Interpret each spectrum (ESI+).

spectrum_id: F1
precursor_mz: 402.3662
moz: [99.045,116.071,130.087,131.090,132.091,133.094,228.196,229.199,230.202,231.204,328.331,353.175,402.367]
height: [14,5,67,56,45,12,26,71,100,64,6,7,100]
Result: By mass alone: 130.087 C6H12NO2+, 99.045 C5H7O2+. No confident formula. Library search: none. Retention 9.9 min.

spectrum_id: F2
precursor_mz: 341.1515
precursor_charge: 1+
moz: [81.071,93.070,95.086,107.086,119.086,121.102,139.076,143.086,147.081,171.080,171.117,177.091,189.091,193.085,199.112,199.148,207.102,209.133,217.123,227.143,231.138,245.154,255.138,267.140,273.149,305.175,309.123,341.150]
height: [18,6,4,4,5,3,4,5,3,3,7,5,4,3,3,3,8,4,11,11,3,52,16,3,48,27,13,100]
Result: Likely calcium adduct ion: CaC15H27NO5+. Retention 10.0 min.

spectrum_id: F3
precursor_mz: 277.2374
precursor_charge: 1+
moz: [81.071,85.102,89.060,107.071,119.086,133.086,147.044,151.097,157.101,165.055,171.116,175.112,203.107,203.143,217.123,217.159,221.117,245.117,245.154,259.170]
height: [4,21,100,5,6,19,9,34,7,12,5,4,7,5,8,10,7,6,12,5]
label: ["C6H9+ (C9H24O4 lost)","C6H13+ (C9H20O4 lost)",null,"C4H11O3+ (C11H22O lost)","C9H11+ (C6H22O4 lost)",null,null,"C6H15O4+ (C9H18 lost)",null,null,null,null,null,null,null,null,null,null,null,null]
Result: [M+H]+ of C15H32O4; best candidate, uncertain: 2-[2-(2-nonoxyethoxy)ethoxy]ethanol, CCCCCCCCCOCCOCCOCCO. Class: Organooxygen compounds. Retention 10.0 min.
Candidates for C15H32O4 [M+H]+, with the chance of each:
- 2-[2-(2-nonoxyethoxy)ethoxy]ethanol, CCCCCCCCCOCCOCCOCCO, p=0.57
- none of these, p=0.43

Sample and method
Source given for the study: environmental samples
Instrument: Q Exactive
Preparation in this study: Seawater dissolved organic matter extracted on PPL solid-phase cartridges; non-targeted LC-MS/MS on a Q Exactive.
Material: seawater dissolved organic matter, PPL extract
Extract: PPL solid-phase extraction
Setting: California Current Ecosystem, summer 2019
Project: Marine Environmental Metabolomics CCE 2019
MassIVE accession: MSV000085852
